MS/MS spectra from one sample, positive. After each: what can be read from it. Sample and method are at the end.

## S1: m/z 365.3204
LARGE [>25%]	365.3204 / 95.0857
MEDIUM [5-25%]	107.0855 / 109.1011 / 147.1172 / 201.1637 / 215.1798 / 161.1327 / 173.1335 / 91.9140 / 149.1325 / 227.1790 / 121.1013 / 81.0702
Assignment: Ion formula probably C27H41+. (p = 0.78). Retention time: 426 s.
Peak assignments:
m/z 365.3204 C27H41+ (precursor)
m/z 227.1790 C17H23+
m/z 215.1798 C16H23+
m/z 201.1637 C15H21+
m/z 173.1335 C13H17+
m/z 161.1327 C12H17+
m/z 149.1325 C11H17+
m/z 147.1172 C11H15+
m/z 121.1013 C9H13+
m/z 109.1011 C8H13+
m/z 107.0855 C8H11+
m/z 95.0857 C7H11+
m/z 81.0702 C6H9+

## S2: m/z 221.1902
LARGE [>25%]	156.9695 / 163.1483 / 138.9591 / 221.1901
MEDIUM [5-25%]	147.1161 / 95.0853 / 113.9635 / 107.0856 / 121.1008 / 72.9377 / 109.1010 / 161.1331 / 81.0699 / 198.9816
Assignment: C15H25O+; most likely C15H24O as [M+H]+. No structure assigned. Some main peaks are unassigned, so the spectrum may be mixed. Retention time: 428 s.

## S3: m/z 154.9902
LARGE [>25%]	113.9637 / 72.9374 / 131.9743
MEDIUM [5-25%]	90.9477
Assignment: Reads as inorganic or metal-containing ion. (p = 0.80). Retention time: 431 s.

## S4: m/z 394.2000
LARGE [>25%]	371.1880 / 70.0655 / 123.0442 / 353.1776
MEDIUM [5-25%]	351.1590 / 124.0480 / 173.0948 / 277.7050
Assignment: Small ions: 123.0442 C7H7O2+, 70.0655 C4H8N+. Commonly read as 70.0655 (proline immonium), though other structures fit. Retention time: 431 s.

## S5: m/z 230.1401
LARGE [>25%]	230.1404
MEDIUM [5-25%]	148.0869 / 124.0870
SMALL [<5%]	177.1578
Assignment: The ion is C12H16N5+. A better scan would help confirm this. (p = 0.94). Retention time: 432 s.
Peak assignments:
m/z 230.1404 C12H16N5+ (precursor)
m/z 148.0869 C8H10N3+ (C4H6N2 lost)
m/z 124.0870 C6H10N3+

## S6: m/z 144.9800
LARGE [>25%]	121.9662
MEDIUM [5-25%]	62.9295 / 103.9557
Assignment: Reads as inorganic or metal-containing ion. A better scan would help confirm this. (p = 0.78). Retention time: 441 s.

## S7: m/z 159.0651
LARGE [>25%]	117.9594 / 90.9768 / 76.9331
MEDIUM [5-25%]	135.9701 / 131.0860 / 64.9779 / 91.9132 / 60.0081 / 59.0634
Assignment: Reads as inorganic or metal-containing ion. A better scan would help confirm this. (p = 0.78). Retention time: 443 s.

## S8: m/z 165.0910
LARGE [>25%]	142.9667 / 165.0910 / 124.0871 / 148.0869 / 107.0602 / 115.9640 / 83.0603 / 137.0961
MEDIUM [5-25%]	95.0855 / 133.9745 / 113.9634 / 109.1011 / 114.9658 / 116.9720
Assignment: The ion is C10H13O2+. Retention time: 443 s.

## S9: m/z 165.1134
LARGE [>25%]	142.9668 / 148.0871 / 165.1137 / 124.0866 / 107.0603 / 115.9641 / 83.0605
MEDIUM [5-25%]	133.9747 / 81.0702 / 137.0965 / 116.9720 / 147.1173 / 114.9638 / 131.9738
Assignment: Ion formula probably C8H13N4+. (p = 0.80). Retention time: 445 s.
Peak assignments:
m/z 165.1137 C8H13N4+ (precursor)
m/z 148.0871 C8H10N3+ (NH3 lost)
m/z 124.0866 C6H10N3+ (C2H3N lost)
m/z 107.0603 C6H7N2+ (C2H6N2 lost)
m/z 83.0605 C4H7N2+ (C4H6N2 lost)
m/z 81.0702 C6H9+ (C2H4N4 lost)

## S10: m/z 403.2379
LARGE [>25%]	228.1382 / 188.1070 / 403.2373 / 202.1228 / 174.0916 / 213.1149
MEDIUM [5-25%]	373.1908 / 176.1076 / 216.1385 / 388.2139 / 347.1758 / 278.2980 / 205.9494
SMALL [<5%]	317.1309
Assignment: Ion formula probably C26H31N2O2+. (p = 0.88). Retention time: 445 s.
Peak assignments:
m/z 403.2373 C26H31N2O2+ (precursor)
m/z 373.1908 C24H25N2O2+ (C2H6 lost)
m/z 347.1758 C22H23N2O2+ (C4H8 lost)
m/z 228.1382 C15H18NO+
m/z 216.1385 C14H18NO+
m/z 213.1149 C14H15NO+•
m/z 202.1228 C13H16NO+
m/z 188.1070 C12H14NO+
m/z 176.1076 C11H14NO+
m/z 174.0916 C11H12NO+

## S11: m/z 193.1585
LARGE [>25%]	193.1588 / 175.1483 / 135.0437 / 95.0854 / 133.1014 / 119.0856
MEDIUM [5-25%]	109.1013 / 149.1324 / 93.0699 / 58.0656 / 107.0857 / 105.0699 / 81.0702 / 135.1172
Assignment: C13H21O+; most likely C13H20O as [M+H]+. No structure assigned. (p = 0.80). Retention time: 447 s.
Peak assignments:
m/z 193.1588 C13H21O+ (precursor)
m/z 175.1483 C13H19+ (H2O lost)
m/z 149.1324 C11H17+ (C2H4O lost)
m/z 135.1172 C10H15+ (C3H6O lost)
m/z 133.1014 C10H13+ (C3H8O lost)
m/z 119.0856 C9H11+ (C4H10O lost)
m/z 109.1013 C8H13+ (C5H8O lost)
m/z 107.0857 C8H11+ (C5H10O lost)
m/z 105.0699 C8H9+ (C5H12O lost)
m/z 95.0854 C7H11+ (C6H10O lost)
m/z 93.0699 C7H9+
m/z 81.0702 C6H9+

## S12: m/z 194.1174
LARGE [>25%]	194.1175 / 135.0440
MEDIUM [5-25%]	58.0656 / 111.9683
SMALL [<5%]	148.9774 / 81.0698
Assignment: Tentatively (4-carboxyphenyl)methyl-trimethylazanium, C[N+](C)(C)Cc1ccc(C(=O)O)cc1 (C11H16NO2, [M]+). (p = 0.57). Retention time: 449 s.
Peak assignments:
m/z 194.1175 C11H16NO2+ (precursor)
m/z 135.0440 C8H7O2+ (C3H9N lost)
m/z 81.0698 C6H9+
m/z 58.0656 C3H8N+
Candidates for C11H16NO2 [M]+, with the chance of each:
(4-carboxyphenyl)methyl-trimethylazanium, C[N+](C)(C)Cc1ccc(C(=O)O)cc1: 0.57
(3-carboxyphenyl)methyl-trimethylazanium, C[N+](C)(C)Cc1cccc(C(=O)O)c1: 0.06
other: 0.37

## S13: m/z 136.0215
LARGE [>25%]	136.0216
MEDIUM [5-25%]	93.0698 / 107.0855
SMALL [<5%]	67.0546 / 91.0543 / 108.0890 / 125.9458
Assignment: Reads as inorganic or metal-containing ion. A better scan would help confirm this. (p = 0.77). Retention time: 451 s.

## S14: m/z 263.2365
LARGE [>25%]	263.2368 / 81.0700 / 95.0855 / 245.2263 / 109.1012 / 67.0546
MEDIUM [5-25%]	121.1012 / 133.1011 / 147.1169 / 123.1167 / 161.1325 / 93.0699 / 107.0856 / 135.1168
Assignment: The ion is C18H31O+. (p = 1.00). Retention time: 455 s.
Peak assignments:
m/z 263.2368 C18H31O+ (precursor)
m/z 245.2263 C18H29+ (H2O lost)
m/z 161.1325 C12H17+
m/z 147.1169 C11H15+
m/z 135.1168 C10H15+
m/z 133.1011 C10H13+
m/z 123.1167 C9H15+
m/z 121.1012 C9H13+
m/z 109.1012 C8H13+
m/z 107.0856 C8H11+
m/z 95.0855 C7H11+
m/z 93.0699 C7H9+
m/z 81.0700 C6H9+
m/z 67.0546 C5H7+

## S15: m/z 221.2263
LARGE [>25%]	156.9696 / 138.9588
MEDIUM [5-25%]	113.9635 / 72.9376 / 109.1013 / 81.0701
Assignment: The ion is C16H29+. A better scan would help confirm this. Some main peaks are unassigned, so the spectrum may be mixed. Retention time: 457 s.

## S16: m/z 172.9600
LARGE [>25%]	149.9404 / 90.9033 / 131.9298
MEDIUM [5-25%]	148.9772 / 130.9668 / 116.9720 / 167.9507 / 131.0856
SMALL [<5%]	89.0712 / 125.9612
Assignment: Reads as inorganic or metal-containing ion. (p = 0.80). Retention time: 457 s.

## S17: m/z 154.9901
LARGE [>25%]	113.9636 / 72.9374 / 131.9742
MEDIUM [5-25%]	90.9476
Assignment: Reads as inorganic or metal-containing ion. (p = 0.80). Retention time: 462 s.

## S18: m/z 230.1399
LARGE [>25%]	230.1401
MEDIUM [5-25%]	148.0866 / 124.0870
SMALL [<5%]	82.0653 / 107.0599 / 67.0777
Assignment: Ion formula probably C12H16N5+. (p = 0.67). Retention time: 462 s.
Peak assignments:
m/z 230.1401 C12H16N5+ (precursor)
m/z 148.0866 C8H10N3+ (C4H6N2 lost)
m/z 124.0870 C6H10N3+
m/z 107.0599 C6H7N2+
m/z 82.0653 C5H8N+

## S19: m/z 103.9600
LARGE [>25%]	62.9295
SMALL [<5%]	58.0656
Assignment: Reads as inorganic or metal-containing ion. (p = 0.80). Retention time: 463 s.

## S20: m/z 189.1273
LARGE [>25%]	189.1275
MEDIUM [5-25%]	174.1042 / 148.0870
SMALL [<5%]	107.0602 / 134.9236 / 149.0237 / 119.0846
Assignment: The ion is C13H17O+. A better scan would help confirm this. (p = 0.96). Retention time: 467 s.
Peak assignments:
m/z 189.1275 C13H17O+ (precursor)
m/z 174.1042 C12H14O+•
m/z 119.0846 C9H11+ (C4H6O lost)

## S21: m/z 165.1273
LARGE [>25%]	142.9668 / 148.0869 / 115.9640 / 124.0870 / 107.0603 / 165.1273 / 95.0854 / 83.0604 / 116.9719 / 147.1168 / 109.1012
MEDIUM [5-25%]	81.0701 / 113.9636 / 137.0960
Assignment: Ion formula probably C11H17O+. Retention time: 475 s.

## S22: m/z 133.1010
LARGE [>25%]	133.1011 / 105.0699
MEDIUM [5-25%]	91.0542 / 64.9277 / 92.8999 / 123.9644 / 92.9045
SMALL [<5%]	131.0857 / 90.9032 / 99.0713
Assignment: The ion is C10H13+. A better scan would help confirm this. (p = 0.98). Retention time: 475 s.
Peak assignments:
m/z 133.1011 C10H13+ (precursor)
m/z 105.0699 C8H9+ (C2H4 lost)
m/z 91.0542 C7H7+ (C3H6 lost)

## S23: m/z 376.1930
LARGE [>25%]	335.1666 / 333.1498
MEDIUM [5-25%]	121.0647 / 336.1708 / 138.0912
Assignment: Small ions: 138.0912 C8H12NO+, 121.0647 C8H9O+. Retention time: 475 s.

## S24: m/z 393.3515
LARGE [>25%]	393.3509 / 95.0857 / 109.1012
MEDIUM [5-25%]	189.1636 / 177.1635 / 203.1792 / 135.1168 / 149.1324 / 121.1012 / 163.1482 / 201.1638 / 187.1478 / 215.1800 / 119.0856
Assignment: Ion formula probably C29H45+. (p = 0.86). Retention time: 477 s.
Peak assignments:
m/z 393.3509 C29H45+ (precursor)
m/z 215.1800 C16H23+
m/z 203.1792 C15H23+
m/z 201.1638 C15H21+
m/z 189.1636 C14H21+
m/z 187.1478 C14H19+
m/z 177.1635 C13H21+
m/z 163.1482 C12H19+
m/z 149.1324 C11H17+
m/z 135.1168 C10H15+
m/z 121.1012 C9H13+
m/z 119.0856 C9H11+
m/z 109.1012 C8H13+
m/z 95.0857 C7H11+

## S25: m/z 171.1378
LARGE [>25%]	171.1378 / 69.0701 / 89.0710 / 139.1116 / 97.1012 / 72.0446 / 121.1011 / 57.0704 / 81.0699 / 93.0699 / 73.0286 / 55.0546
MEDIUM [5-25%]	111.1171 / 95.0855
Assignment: C10H19O2+; most likely C10H18O2 as [M+H]+. No structure assigned. (p = 0.71). Retention time: 479 s.
Peak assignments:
m/z 171.1378 C10H19O2+ (precursor)
m/z 139.1116 C9H15O+ (CH4O lost)
m/z 121.1011 C9H13+ (CH6O2 lost)
m/z 111.1171 C8H15+ (C2H4O2 lost)
m/z 97.1012 C7H13+ (C3H6O2 lost)
m/z 95.0855 C7H11+ (C3H8O2 lost)
m/z 93.0699 C7H9+ (C3H10O2 lost)
m/z 81.0699 C6H9+ (C4H10O2 lost)
m/z 73.0286 C3H5O2+ (C7H14 lost)
m/z 69.0701 C5H9+
m/z 57.0704 C4H9+
m/z 55.0546 C4H7+

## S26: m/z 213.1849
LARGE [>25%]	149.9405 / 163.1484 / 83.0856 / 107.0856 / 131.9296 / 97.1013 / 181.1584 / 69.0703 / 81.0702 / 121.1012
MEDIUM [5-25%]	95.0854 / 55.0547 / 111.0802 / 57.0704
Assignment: The ion is C13H25O2+. (p = 0.94). Retention time: 480 s.
Peak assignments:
m/z 181.1584 C12H21O+ (CH4O lost)
m/z 163.1484 C12H19+ (CH6O2 lost)
m/z 111.0802 C7H11O+
m/z 107.0856 C8H11+
m/z 97.1013 C7H13+
m/z 95.0854 C7H11+
m/z 83.0856 C6H11+
m/z 81.0702 C6H9+
m/z 69.0703 C5H9+
m/z 57.0704 C4H9+
m/z 55.0547 C4H7+

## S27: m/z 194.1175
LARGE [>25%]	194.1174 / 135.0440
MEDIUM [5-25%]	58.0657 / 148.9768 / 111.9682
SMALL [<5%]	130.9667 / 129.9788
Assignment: Tentatively (4-carboxyphenyl)methyl-trimethylazanium, C[N+](C)(C)Cc1ccc(C(=O)O)cc1 (C11H16NO2, [M]+). (p = 0.57). Retention time: 480 s.
Peak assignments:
m/z 194.1174 C11H16NO2+ (precursor)
m/z 135.0440 C8H7O2+ (C3H9N lost)
m/z 58.0657 C3H8N+
Candidates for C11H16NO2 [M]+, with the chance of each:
(4-carboxyphenyl)methyl-trimethylazanium, C[N+](C)(C)Cc1ccc(C(=O)O)cc1: 0.57
(3-carboxyphenyl)methyl-trimethylazanium, C[N+](C)(C)Cc1cccc(C(=O)O)c1: 0.06
other: 0.37

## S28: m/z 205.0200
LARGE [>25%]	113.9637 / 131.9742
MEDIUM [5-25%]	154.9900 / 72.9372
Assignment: Reads as inorganic or metal-containing ion. (p = 0.80). Retention time: 481 s.

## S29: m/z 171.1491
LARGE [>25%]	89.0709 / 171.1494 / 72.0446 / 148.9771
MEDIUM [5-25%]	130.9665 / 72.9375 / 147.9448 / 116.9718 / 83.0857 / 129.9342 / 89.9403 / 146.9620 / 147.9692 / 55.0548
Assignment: Tentatively 3-Cyclohexyl-1,1-dimethylurea, CN(C)C(=O)NC1CCCCC1 (C9H18N2O, [M+H]+). (p = 0.58). Retention time: 482 s.
Peak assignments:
m/z 171.1494 C9H19N2O+ (precursor)
m/z 89.0709 C3H9N2O+ (C6H10 lost)
m/z 83.0857 C6H11+ (C3H8N2O lost)
m/z 72.0446 C3H6NO+ (C6H13N lost)
m/z 55.0548 C4H7+
Candidates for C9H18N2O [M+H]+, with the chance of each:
3-Cyclohexyl-1,1-dimethylurea, CN(C)C(=O)NC1CCCCC1: 0.58
other: 0.42

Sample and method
Source: Mus musculus
Instrument: Q Exactive
This injection: method: C18 reverse phase, positive mode, Q Exactive; latitude and longitude as deposited: 40.10 N, 107.25 W; social defeat: SHC; treatment: heat-killed Mycobacterium vaccae immunization (vs vehicle); time: day 48; setting: normal light:dark cycle; material: feces; strain: C57BL/6N
Study: ONR Primary - Stool
